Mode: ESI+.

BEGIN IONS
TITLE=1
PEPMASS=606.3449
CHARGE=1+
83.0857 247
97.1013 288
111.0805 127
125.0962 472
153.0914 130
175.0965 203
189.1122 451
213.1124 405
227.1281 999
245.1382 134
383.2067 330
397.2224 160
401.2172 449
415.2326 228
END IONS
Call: Ion formula probably C29H52NO12+. Observed at 4.7 min.
Peaks: m/z 415.2326 C21H35O8+ loss of C8H17NO4; m/z 401.2172 C20H33O8+; m/z 397.2224 C21H33O7+; m/z 383.2067 C20H31O7+; m/z 245.1382 C12H21O5+; m/z 227.1281 C12H19O4+; m/z 213.1124 C11H17O4+; m/z 189.1122 C9H17O4+; m/z 175.0965 C8H15O4+; m/z 153.0914 C9H13O2+; m/z 125.0962 C8H13O+; m/z 111.0805 C7H11O+; m/z 97.1013 C7H13+; m/z 83.0857 C6H11+

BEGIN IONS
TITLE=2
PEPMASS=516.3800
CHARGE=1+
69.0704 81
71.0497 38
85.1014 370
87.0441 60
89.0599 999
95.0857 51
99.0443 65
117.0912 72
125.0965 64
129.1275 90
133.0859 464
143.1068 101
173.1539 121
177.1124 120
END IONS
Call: Low-mass fragments fit 125.0965 C8H13O+, 117.0912 C6H13O2+, 99.0443 C5H7O2+, 95.0857 C7H11+, 89.0599 C4H9O2+, 87.0441 C4H7O2+, 85.1014 C6H13+, 69.0704 C5H9+. Observed at 4.1 min.

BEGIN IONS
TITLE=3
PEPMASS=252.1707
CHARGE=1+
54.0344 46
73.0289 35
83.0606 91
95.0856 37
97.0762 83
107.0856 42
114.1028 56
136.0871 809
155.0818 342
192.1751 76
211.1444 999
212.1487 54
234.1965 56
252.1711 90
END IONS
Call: Formula candidates: C13H22N3O2+, score 0.52. Assuming C13H22N3O2+: assigned ions: 211.1444 C11H19N2O2+, 155.0818 C7H11N2O2+, 136.0871 C7H10N3+, 114.1028 C5H12N3+, 107.0856 C8H11+, 97.0762 C5H9N2+, 83.0606 C4H7N2+, 54.0344 C3H4N+. Observed at 3.9 min.

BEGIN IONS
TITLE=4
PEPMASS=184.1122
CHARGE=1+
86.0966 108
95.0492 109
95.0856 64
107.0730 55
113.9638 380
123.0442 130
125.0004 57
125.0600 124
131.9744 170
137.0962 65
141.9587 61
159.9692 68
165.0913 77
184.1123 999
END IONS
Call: No confident match or formula. Observed at 5.2 min.

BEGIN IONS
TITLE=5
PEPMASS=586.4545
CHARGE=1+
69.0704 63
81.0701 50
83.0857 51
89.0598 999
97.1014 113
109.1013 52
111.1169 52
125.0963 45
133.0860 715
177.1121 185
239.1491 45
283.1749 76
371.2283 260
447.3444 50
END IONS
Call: Ion C29H64NO10+, likely [M+NH4]+ of C29H60O10; structure open. Observed at 4.7 min.
Peaks: m/z 371.2283 C16H35O9+; m/z 283.1749 C12H27O7+; m/z 239.1491 C10H23O6+; m/z 177.1121 C8H17O4+; m/z 133.0860 C6H13O3+; m/z 125.0963 C8H13O+; m/z 111.1169 C8H15+; m/z 109.1013 C8H13+; m/z 97.1014 C7H13+; m/z 89.0598 C4H9O2+; m/z 83.0857 C6H11+; m/z 81.0701 C6H9+; m/z 69.0704 C5H9+

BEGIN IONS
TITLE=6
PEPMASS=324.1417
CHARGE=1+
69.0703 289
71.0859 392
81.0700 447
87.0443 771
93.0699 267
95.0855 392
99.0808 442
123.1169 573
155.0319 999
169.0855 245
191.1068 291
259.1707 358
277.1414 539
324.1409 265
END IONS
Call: Ion C14H23NNaO6+, likely [M+Na]+ of C14H23NO6; structure open. This scan alone may not settle the call. Observed at 4.9 min.
Peaks: m/z 324.1409 precursor; m/z 191.1068 C12H15O2+ loss of C2H8NNaO4; m/z 169.0855 C9H13O3+ loss of C5H10NNaO3; m/z 155.0319 C5H8NaO4+ loss of C9H15NO2; m/z 123.1169 C9H15+; m/z 99.0808 C6H11O+; m/z 95.0855 C7H11+; m/z 93.0699 C7H9+; m/z 87.0443 C4H7O2+; m/z 81.0700 C6H9+; m/z 71.0859 C5H11+; m/z 69.0703 C5H9+

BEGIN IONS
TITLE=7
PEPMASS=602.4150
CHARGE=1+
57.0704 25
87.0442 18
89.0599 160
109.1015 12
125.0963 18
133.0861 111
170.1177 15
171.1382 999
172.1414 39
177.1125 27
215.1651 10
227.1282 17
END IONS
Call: Formula candidates: C30H62NNaO7P+, score 0.29. Low-mass fragments fit 89.0599 C4H9O2+. Observed at 4.6 min.

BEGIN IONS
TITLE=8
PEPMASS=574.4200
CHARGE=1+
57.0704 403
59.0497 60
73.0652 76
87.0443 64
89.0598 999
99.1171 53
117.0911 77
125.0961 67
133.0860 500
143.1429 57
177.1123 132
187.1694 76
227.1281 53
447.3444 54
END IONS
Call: Tentatively CCCCCCCOCCOCCOCCOCCOCCOCCOCCOCCOCCOCCO (C27H56O11, [M+NH4]+). Likely class: Organooxygen compounds. Observed at 4.5 min.
Chance of each structure for C27H56O11 [M+NH4]+: CCCCCCCOCCOCCOCCOCCOCCOCCOCCOCCOCCOCCO: 0.62; none of these: 0.38
Peaks: m/z 227.1281 C12H19O4+; m/z 187.1694 C11H23O2+; m/z 177.1123 C8H17O4+; m/z 143.1429 C9H19O+; m/z 133.0860 C6H13O3+; m/z 125.0961 C8H13O+; m/z 117.0911 C6H13O2+; m/z 99.1171 C7H15+; m/z 89.0598 C4H9O2+; m/z 87.0443 C4H7O2+; m/z 73.0652 C4H9O+; m/z 59.0497 C3H7O+; m/z 57.0704 C4H9+

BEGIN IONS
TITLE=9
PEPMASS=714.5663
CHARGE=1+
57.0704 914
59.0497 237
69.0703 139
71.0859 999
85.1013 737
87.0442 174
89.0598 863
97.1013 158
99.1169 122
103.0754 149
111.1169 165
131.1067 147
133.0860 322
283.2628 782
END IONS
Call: Low-mass fragments fit 111.1169 C8H15+, 99.1169 C7H15+, 97.1013 C7H13+, 89.0598 C4H9O2+, 87.0442 C4H7O2+, 85.1013 C6H13+, 71.0859 C5H11+, 69.0703 C5H9+, 59.0497 C3H7O+, 57.0704 C4H9+. Observed at 5.8 min.

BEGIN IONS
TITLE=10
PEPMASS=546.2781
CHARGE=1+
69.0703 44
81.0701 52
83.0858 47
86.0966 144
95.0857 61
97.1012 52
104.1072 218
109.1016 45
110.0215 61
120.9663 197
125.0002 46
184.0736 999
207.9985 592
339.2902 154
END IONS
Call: Ion formula probably C24H46NNaO9P+. Another ion of the same compound would help confirm this. Observed at 5.1 min.
Peaks: m/z 339.2902 C21H39O3+; m/z 207.9985 C3H8NNaO6P+; m/z 110.0215 C3H5NNaO2+; m/z 109.1016 C8H13+; m/z 104.1072 C5H14NO+; m/z 97.1012 C7H13+; m/z 95.0857 C7H11+; m/z 86.0966 C5H12N+; m/z 83.0858 C6H11+; m/z 81.0701 C6H9+; m/z 69.0703 C5H9+

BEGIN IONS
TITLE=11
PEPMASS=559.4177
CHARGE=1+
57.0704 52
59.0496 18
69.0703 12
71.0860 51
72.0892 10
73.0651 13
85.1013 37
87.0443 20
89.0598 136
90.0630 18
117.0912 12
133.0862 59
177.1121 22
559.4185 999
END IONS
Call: Ion C29H60NaO8+, likely [M+Na]+ of C29H60O8; structure open. Another ion of the same compound would help confirm this. Observed at 5.8 min.
Peaks: m/z 559.4185 precursor; m/z 117.0912 C6H13O2+; m/z 87.0443 C4H7O2+; m/z 85.1013 C6H13+; m/z 73.0651 C4H9O+; m/z 71.0860 C5H11+; m/z 69.0703 C5H9+; m/z 59.0496 C3H7O+; m/z 57.0704 C4H9+

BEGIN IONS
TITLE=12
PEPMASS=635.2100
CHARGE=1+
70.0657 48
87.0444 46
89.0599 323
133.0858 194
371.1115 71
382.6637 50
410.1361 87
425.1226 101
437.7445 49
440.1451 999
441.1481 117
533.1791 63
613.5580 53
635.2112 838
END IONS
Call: Ion C32H36NaO12+, likely [M+Na]+ of C32H36O12; structure open. Observed at 3.7 min.
Chance of each structure for C32H36O12 [M+Na]+: COc1cc(C(=O)C(CO)Oc2c(OC)cc(C3OCC4C(c5cc(OC)c(O)c(OC)c5)OCC34)cc2OC)ccc1O (in silico): 0.15; none of these: 0.85
Peaks: m/z 635.2112 precursor; m/z 133.0858 C6H13O3+; m/z 89.0599 C4H9O2+; m/z 87.0444 C4H7O2+

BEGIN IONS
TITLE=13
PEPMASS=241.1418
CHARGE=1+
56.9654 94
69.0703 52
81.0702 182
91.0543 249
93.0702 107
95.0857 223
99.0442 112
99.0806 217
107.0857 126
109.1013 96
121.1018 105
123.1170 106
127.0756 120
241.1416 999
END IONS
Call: Formula candidates: C11H22NaO4+, score 0.10. Low-mass fragments fit 127.0756 C7H11O2+, 123.1170 C9H15+, 109.1013 C8H13+, 107.0857 C8H11+, 99.0806 C6H11O+, 95.0857 C7H11+, 93.0702 C7H9+, 91.0543 C7H7+, 69.0703 C5H9+. Observed at 3.9 min.

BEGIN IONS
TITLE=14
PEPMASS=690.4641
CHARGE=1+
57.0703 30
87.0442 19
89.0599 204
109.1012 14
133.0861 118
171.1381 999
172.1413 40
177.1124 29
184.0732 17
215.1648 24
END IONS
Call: [M+NH4]+ of C32H64O14, probably CCCCCCCC(=O)OCCOCCOCCOCCOCCOCCOCCOCCOCCOCCOCCOCCO. Likely class: Fatty Acyls. Observed at 4.6 min.
Chance of each structure for C32H64O14 [M+NH4]+: CCCCCCCC(=O)OCCOCCOCCOCCOCCOCCOCCOCCOCCOCCOCCOCCO: 0.76; none of these: 0.24
Peaks: m/z 171.1381 C10H19O2+; m/z 133.0861 C6H13O3+; m/z 89.0599 C4H9O2+

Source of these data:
Species: Homo sapiens
MS platform: Q Exactive
Sample metadata: extract: ethanol-water (9:1); clinical group: healthy; material: vagina; method: C18 positive ESI, Q Exactive
Project: Amerindians UrbanizationGradient
